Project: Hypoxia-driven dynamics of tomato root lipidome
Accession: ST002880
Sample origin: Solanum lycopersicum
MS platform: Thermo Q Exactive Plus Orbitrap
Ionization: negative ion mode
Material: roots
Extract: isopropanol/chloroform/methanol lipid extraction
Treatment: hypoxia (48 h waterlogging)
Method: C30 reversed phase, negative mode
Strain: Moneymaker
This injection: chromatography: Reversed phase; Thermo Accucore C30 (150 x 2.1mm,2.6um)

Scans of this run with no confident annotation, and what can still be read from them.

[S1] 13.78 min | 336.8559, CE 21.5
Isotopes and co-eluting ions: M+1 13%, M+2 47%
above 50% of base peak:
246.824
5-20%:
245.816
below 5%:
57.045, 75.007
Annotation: Likely inorganic or metal-containing ion. Confidence 0.80.

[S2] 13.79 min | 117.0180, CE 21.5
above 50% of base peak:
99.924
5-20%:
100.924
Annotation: Likely inorganic or metal-containing ion. This scan alone may not settle the call. Confidence 0.78. The spectrum may be mixed.

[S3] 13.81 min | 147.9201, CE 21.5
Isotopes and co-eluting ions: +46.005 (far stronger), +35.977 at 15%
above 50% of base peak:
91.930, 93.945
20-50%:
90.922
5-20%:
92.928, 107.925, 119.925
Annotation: Likely inorganic or metal-containing ion. Confidence 0.80.

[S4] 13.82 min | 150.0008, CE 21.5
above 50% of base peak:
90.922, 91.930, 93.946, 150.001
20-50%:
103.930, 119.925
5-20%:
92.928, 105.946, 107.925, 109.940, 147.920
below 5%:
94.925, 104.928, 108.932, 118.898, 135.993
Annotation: Likely inorganic or metal-containing ion. Confidence 0.80. The spectrum may be mixed.

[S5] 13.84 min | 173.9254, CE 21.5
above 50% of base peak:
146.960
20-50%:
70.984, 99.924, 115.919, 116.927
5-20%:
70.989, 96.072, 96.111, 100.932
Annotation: Likely inorganic or metal-containing ion. Confidence 0.80.

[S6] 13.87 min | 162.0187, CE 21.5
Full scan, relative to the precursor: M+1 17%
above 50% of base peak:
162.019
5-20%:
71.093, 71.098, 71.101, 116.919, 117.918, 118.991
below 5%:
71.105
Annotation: Likely inorganic or metal-containing ion. This scan alone may not settle the call. Confidence 0.78.

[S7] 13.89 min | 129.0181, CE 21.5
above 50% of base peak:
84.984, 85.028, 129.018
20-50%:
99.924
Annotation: Likely inorganic or metal-containing ion. This scan alone may not settle the call. Confidence 0.78. The spectrum may be mixed.

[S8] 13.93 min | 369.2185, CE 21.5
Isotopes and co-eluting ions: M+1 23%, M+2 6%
above 50% of base peak:
233.165 [C14H21N2O-], 295.182 [C19H23N2O-]
20-50%:
70.984
5-20%:
65.996, 70.988, 218.082 [C12H12NO3-], 297.074, 358.702
Annotation: Ion formula probably C22H29N2O3-. This scan alone may not settle the call. Confidence 0.76.

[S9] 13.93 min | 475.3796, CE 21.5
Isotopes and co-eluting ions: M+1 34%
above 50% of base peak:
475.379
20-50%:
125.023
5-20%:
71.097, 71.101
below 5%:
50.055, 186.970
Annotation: Ion formula probably C30H51O4-.

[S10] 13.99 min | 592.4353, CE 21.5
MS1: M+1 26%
above 50% of base peak:
395.390 [C26H51O2-], 592.435 [C31H63NO7P- precursor]
5-20%:
70.916, 71.096, 71.100, 71.103, 81.055, 86.937, 134.159, 181.972, 396.456 [C27H58N-], 516.615
Annotation: A weak lead: LPE 26:0, C31H64NO7P, [M-H]-. Confidence 0.59.

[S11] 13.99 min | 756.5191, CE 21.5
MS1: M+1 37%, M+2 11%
above 50% of base peak:
279.233 [C18H31O2-], 756.518 [C41H75NO9P- precursor]
20-50%:
269.248 [C17H33O2-]
below 5%:
58.999, 84.059, 89.970, 194.228, 293.247, 494.289 [C23H45NO8P-], 530.126, 552.294
Annotation: C41H75NO9P-; most likely C41H76NO9P as [M-H]-. No structure assigned. Confidence 0.72.

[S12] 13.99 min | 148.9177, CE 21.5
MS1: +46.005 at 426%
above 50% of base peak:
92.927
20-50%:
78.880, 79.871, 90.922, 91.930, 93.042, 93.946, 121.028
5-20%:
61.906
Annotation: Likely inorganic or metal-containing ion. Confidence 0.80.

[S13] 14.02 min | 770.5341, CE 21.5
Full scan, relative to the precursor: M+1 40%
above 50% of base peak:
279.233 [C18H31O2-], 770.534 [C42H77NO9P- precursor]
5-20%:
71.095, 71.099, 71.102, 269.249 [C17H33O2-]
below 5%:
114.843, 132.865, 256.930, 401.250, 638.839
Annotation: A weak lead: PS O-36:3, C42H78NO9P, [M-H]-. Confidence 0.59.

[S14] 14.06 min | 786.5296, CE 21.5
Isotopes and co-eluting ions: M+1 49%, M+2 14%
above 50% of base peak:
279.233 [C18H31O2-], 786.529 [C42H77NO10P- precursor]
20-50%:
255.233 [C16H31O2-]
5-20%:
524.299 [C24H47NO9P-]
below 5%:
740.488 [C40H71NO9P-]
Annotation: C42H77NO10P-; most likely C42H78NO10P as [M-H]-. No structure assigned. Class: Glycerophospholipids. Confidence 0.98.
Ranked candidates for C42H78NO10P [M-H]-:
CCCCCC=CCC=CCCCCCCCC(=O)OC(COC(=O)CCCCCCCCCCCCCCC)COP(=O)(O)OCCNC(C)C(=O)O: 0.07
CCCCCC=CCC=CCCCCCCCC(=O)OC(COC(=O)CCCCCCCCCCCCCCC)COP(=O)(O)OCCNC(=O)OCC (in silico): 0.04
other: 0.89

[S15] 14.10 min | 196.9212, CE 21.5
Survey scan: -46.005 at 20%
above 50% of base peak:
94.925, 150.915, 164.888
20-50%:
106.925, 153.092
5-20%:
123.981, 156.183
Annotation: Likely inorganic or metal-containing ion. Confidence 0.80.
